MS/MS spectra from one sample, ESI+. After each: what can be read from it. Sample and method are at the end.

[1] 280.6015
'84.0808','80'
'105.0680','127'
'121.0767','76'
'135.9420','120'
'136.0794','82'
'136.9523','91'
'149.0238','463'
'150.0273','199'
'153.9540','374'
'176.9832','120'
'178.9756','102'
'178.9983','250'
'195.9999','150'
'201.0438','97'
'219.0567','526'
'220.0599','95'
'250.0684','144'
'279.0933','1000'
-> Formula: undetermined. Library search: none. Retention 290 s.

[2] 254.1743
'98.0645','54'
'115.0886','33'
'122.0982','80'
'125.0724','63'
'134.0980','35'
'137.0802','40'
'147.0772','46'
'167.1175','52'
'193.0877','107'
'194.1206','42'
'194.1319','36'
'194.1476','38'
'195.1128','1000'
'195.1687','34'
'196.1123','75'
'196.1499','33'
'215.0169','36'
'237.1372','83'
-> Best ion formula, uncertain: C14H24NO3+. The call may need more than this one scan. Some main peaks are unassigned, so the spectrum may be mixed. Retention 302 s.

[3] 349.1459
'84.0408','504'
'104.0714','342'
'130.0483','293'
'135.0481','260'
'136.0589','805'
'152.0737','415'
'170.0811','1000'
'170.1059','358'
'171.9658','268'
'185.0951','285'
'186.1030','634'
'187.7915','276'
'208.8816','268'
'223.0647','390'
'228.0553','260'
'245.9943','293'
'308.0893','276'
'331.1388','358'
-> Fragments with one fitting formula: 104.0714 C4H10NO2+. Candidate ion formulas, none certain: C14H25N2O6S+ (68% of fragment height). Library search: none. Retention 304 s.

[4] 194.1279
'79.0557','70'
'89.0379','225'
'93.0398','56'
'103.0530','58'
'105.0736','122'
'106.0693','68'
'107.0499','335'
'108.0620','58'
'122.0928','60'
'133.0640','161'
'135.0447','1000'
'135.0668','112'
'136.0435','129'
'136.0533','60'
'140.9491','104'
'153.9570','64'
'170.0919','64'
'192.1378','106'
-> Best ion formula, uncertain: C10H16N3O+. This scan alone may not settle the call. Some main peaks are unassigned, so the spectrum may be mixed. Retention 308 s.

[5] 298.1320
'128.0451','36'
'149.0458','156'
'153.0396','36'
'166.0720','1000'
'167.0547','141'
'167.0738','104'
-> Formula: undetermined. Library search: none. Retention 314 s.

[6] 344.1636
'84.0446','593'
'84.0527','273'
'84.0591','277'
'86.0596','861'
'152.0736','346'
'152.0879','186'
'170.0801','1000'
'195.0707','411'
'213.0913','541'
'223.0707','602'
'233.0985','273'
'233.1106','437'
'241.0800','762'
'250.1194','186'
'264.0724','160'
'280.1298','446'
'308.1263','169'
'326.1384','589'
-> Fragments with one fitting formula: 86.0596 C4H8NO+. Formula: undetermined. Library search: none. Retention 318 s.

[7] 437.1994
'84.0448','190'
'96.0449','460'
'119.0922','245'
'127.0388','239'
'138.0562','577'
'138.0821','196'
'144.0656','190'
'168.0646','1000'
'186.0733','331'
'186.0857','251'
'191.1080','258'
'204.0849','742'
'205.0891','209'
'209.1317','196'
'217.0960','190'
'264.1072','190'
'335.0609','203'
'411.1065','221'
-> Formula: undetermined. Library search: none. Retention 320 s.

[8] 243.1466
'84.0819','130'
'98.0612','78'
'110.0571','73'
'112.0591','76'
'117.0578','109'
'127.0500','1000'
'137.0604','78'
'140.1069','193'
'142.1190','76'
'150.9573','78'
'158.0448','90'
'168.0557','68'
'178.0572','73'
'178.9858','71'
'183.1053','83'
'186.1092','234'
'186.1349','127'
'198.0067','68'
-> Fragments with one fitting formula: 84.0819 C5H10N+. Formula: undetermined. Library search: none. Retention 322 s.

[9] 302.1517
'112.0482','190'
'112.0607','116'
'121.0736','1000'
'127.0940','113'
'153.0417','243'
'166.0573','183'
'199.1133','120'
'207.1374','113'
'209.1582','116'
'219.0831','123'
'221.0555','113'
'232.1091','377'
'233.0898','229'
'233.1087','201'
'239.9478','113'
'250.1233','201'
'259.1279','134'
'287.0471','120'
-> Candidate ion formulas, none certain: C16H20N3O3+ (48% of fragment height). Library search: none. Retention 337 s.

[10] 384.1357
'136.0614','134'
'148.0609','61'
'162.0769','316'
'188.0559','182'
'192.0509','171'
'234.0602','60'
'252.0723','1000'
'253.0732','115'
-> Candidate ion formulas, none certain: C14H26NO9S+ (98% of fragment height). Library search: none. Retention 347 s.

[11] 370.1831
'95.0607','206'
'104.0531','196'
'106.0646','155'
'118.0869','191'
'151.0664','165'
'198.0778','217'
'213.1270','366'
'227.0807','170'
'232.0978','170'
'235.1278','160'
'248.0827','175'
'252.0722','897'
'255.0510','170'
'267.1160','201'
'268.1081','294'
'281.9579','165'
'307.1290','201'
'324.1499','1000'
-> Fragments with one fitting formula: 118.0869 C5H12NO2+. Formula: undetermined. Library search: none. Retention 355 s.

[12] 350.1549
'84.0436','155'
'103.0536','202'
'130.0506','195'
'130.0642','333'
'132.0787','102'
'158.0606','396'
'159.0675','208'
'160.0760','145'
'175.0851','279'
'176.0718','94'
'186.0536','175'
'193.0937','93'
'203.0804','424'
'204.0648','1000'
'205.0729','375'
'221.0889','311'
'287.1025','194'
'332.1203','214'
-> Candidate ion formulas, none certain: C17H24N3O3S+ (95% of fragment height). If right, neutral C17H23N3O3S, [M+H]+. Under C17H24N3O3S+: main product ions: 204.0648 C11H10NO3+, 203.0804 C11H11N2O2+, 186.0536 C11H8NO2+, 176.0718 C10H10NO2+, 175.0851 C10H11N2O+, 160.0760 C10H10NO+, 158.0606 C10H8NO+, 130.0642 C9H8N+, 130.0506 C5H8NO3+, 103.0536 C8H7+, 84.0436 C4H6NO+. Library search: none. Retention 360 s.

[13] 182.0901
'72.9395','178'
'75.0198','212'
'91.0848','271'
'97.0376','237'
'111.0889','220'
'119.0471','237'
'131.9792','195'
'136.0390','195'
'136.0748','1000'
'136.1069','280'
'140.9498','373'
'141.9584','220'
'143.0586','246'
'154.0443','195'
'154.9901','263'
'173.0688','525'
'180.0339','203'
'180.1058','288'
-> Fragments with one fitting formula: 91.0848 C3H11N2O+. Formula: undetermined. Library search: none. Retention 364 s.

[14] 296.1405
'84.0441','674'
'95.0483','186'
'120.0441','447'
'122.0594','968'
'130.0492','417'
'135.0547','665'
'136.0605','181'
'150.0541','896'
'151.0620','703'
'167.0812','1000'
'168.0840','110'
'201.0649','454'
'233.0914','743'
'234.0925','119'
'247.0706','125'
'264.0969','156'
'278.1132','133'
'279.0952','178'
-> Formula: undetermined. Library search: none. Retention 370 s.

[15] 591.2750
'122.0593','48' (C7H8NO+)
'130.0488','48' (C5H8NO3+)
'135.0573','57' (C7H7N2O+)
'136.0589','104' (C4H10NO4+)
'138.0510','62'
'150.0577','41'
'151.0623','86'
'167.0795','152'
'233.0942','94'
'264.0937','77'
'278.1087','56'
'278.1238','46' (C11H20NO7+)
'296.0934','42' (C17H14NO4+)
'296.1239','1000'
'296.1694','45' (C12H26NO7+)
'297.1287','188'
'298.1004','140'
'298.1389','40'
-> Best ion formula, uncertain: C33H39N2O8+. Retention 373 s.

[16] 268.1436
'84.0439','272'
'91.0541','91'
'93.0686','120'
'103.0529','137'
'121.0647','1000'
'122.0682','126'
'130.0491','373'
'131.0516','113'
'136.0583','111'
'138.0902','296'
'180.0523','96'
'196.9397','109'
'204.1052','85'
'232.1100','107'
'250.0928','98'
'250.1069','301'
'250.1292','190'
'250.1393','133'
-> Precursor loses H2O to 250.1292. Formula: undetermined. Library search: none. Retention 385 s.

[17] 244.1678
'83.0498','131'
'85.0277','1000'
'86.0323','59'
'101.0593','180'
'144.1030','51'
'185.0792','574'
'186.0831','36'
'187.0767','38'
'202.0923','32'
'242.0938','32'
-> Candidate ion formulas, none certain: C11H22N3O3+ (59% of fragment height). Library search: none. Retention 394 s.

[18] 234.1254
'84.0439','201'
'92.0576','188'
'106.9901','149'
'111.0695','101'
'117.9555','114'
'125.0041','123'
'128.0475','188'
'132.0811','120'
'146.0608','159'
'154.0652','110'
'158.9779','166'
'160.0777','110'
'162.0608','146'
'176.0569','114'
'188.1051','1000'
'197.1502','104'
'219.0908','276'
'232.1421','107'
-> Candidate ion formulas, none certain: C12H16N3O2+ (49% of fragment height). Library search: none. Retention 395 s.

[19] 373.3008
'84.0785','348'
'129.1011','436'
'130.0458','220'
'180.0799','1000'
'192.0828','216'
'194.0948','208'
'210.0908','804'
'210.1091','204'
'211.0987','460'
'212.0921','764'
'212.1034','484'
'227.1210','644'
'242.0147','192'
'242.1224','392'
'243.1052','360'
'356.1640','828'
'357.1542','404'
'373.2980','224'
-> Formula: undetermined. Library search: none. Retention 401 s.

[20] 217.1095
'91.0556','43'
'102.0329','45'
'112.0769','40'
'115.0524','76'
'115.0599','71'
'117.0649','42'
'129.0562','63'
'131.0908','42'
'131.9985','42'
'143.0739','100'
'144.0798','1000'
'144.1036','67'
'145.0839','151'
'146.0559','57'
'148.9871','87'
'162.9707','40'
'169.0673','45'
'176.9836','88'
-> Fragments with one fitting formula: 144.1036 C7H14NO2+. Candidate ion formulas, none certain: C11H13N4O+ (49% of fragment height); C10H17O5+ (39% of fragment height). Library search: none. Retention 409 s.

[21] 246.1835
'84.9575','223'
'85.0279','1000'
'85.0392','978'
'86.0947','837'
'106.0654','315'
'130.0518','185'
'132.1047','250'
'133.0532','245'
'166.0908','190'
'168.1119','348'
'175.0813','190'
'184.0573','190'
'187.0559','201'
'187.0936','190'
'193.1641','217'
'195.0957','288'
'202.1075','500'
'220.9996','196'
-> Fragments with one fitting formula: 86.0947 C5H12N+, 85.0392 C3H5N2O+. Often a marker: 86.0947 (leucine or isoleucine immonium); isomers are possible. Formula: undetermined. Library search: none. Retention 418 s.

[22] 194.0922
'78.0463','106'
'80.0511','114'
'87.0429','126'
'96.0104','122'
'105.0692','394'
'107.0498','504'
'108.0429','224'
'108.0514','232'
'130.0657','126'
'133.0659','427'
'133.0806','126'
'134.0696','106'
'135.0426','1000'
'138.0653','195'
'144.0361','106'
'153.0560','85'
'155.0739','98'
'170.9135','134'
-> Fragments with one fitting formula: 87.0429 C4H7O2+, 80.0511 C5H6N+. Candidate ion formulas, none certain: C9H12N3O2+ (65% of fragment height). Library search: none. Retention 432 s.

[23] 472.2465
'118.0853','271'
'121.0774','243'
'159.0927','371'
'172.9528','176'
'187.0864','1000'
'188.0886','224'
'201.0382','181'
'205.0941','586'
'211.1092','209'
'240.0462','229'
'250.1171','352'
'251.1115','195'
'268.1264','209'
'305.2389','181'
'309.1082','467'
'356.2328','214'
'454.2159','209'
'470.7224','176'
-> Fragments with one fitting formula: 118.0853 C5H12NO2+. Formula: undetermined. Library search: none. Retention 434 s.

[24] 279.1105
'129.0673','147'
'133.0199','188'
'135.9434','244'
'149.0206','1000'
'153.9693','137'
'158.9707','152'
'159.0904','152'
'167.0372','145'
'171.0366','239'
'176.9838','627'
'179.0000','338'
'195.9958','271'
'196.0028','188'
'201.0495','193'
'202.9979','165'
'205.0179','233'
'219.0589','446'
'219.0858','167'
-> Precursor loses C2H4O2 to 219.0858. Formula: undetermined. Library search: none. Retention 435 s.

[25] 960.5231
'118.0836','654'
'224.1261','709'
'266.0936','618'
'272.1548','800'
'315.1663','891' (C12H27O9+)
'332.1167','709'
'343.1609','945' (C13H27O10+)
'383.1953','691'
'416.2027','909'
'472.2314','745'
'497.2383','1000'
'594.5142','709' (C36H68NO5+)
'664.1506','618'
'684.9237','618'
'701.3184','927' (C30H53O18+)
'775.5021','764'
'815.3937','945'
'816.3232','636'
-> Best ion formula, uncertain: C47H78NO19+. Retention 440 s.
